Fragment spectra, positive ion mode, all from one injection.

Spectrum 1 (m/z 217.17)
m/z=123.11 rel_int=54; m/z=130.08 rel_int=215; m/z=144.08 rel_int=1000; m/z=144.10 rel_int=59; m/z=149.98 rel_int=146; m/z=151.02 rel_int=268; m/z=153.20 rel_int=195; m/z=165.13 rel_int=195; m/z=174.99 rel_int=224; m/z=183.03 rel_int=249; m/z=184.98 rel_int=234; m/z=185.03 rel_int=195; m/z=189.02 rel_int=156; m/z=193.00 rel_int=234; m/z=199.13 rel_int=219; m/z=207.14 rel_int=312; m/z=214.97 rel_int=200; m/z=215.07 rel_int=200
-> Best ion formula, uncertain: C14H21N2+. This scan alone may not settle the call. Eluted at 1.8 min.

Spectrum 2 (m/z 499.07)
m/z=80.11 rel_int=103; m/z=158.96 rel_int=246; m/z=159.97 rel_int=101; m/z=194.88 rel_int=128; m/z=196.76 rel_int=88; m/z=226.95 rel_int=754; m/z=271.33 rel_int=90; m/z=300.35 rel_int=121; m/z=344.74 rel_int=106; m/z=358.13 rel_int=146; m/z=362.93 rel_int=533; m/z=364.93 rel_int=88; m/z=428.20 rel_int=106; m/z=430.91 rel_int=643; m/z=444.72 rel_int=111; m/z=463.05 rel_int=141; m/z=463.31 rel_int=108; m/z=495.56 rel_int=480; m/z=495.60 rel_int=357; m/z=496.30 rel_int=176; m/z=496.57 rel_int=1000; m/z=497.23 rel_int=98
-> Likely inorganic or metal-containing ion. Eluted at 10.0 min.

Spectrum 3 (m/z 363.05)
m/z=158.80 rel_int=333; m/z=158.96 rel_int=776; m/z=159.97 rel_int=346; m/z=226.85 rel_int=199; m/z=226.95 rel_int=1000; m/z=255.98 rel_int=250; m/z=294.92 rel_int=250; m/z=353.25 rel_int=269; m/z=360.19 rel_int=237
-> Likely inorganic or metal-containing ion. Eluted at 10.1 min.

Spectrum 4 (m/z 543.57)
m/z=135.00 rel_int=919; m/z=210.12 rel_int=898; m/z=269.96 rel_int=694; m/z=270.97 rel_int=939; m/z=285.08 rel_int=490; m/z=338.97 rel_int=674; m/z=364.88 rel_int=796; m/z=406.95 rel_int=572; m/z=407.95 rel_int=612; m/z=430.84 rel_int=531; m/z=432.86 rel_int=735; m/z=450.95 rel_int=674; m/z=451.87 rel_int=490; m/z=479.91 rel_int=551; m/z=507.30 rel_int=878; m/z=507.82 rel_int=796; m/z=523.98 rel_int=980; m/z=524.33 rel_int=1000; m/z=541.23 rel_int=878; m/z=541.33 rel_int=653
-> Likely inorganic or metal-containing ion. Eluted at 8.3 min.

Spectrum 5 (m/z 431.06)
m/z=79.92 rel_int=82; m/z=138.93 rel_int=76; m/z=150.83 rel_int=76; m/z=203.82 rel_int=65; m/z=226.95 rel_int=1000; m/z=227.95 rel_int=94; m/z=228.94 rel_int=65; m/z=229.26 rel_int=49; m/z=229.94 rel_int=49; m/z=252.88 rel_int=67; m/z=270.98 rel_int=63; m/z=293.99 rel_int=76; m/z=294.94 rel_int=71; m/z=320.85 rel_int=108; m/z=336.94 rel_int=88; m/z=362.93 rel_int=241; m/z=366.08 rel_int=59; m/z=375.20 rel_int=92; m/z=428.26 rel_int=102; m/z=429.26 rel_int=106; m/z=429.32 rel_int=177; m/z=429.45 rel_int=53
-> Likely inorganic or metal-containing ion. Eluted at 9.7 min.

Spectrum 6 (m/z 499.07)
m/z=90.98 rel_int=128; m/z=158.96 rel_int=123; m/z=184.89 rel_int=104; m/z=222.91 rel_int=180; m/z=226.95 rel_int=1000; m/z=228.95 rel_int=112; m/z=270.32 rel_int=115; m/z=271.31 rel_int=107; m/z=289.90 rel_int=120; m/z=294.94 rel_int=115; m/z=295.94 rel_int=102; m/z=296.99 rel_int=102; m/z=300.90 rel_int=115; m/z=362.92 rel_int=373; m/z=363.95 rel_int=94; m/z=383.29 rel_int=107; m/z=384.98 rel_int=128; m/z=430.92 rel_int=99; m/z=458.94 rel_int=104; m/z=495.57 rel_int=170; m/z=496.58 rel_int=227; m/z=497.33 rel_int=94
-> Likely inorganic or metal-containing ion. Eluted at 10.1 min.

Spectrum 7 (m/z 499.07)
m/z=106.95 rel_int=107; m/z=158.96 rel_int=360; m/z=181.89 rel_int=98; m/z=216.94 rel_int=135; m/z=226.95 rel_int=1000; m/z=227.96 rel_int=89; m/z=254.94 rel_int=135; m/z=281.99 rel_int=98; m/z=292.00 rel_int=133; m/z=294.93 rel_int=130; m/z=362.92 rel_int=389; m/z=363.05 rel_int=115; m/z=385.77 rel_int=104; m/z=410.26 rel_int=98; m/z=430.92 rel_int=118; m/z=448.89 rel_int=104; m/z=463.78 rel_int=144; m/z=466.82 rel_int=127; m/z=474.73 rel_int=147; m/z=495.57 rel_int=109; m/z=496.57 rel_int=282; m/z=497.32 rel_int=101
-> Likely inorganic or metal-containing ion. Eluted at 10.1 min.

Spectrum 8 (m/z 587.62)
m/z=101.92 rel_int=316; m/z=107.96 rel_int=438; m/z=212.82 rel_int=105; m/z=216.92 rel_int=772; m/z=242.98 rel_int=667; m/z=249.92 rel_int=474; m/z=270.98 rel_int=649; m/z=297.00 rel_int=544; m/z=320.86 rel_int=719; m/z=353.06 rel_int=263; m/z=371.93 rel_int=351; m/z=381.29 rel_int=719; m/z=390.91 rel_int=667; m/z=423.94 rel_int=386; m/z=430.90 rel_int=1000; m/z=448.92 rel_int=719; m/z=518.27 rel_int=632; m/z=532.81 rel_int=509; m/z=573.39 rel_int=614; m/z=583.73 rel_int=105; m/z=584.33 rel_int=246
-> Likely inorganic or metal-containing ion. Eluted at 8.3 min.

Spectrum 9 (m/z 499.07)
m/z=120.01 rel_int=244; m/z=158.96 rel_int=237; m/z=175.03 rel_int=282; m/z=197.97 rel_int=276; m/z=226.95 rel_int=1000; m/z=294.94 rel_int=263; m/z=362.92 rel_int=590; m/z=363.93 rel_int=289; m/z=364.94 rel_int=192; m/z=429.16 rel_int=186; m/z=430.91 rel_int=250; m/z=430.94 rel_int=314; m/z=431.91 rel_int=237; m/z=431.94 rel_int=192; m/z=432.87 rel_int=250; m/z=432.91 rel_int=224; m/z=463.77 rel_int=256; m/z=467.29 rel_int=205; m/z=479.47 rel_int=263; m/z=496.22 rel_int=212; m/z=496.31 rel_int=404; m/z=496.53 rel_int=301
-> Likely inorganic or metal-containing ion. Eluted at 8.7 min.

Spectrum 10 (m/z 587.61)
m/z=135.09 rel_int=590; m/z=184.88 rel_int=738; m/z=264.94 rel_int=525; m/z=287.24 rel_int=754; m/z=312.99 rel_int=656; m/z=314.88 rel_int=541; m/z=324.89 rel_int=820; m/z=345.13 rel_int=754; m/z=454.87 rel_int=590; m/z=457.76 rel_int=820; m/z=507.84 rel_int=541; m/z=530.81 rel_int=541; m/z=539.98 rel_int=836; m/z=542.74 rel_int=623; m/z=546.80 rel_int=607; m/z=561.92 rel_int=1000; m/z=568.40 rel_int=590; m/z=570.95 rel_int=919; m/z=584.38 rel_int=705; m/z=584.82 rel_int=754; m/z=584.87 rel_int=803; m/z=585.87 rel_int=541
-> Likely inorganic or metal-containing ion. Eluted at 7.8 min.

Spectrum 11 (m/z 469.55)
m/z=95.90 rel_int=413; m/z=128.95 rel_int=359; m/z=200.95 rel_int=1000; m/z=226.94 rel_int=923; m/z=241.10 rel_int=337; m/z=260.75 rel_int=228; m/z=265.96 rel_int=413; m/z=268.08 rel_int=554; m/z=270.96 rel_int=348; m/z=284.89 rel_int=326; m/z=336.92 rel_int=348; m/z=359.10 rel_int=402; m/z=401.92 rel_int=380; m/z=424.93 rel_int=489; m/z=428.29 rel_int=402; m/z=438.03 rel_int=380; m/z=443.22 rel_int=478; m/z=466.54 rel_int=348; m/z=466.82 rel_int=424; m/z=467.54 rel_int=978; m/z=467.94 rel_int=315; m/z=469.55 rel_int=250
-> Likely inorganic or metal-containing ion. Eluted at 8.8 min.

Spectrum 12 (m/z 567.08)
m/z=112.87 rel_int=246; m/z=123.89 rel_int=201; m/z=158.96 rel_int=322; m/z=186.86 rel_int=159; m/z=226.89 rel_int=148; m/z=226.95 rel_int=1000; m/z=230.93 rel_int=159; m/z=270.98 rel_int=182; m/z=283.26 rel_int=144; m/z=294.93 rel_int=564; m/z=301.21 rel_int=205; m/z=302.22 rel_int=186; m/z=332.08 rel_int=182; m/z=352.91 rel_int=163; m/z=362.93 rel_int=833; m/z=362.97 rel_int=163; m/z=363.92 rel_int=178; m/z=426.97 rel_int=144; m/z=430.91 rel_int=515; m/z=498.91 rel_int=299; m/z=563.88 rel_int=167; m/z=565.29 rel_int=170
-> Likely inorganic or metal-containing ion. Eluted at 10.1 min.

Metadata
Organism listed for the study: Homo sapiens
Acquired on: maXis
Dataset: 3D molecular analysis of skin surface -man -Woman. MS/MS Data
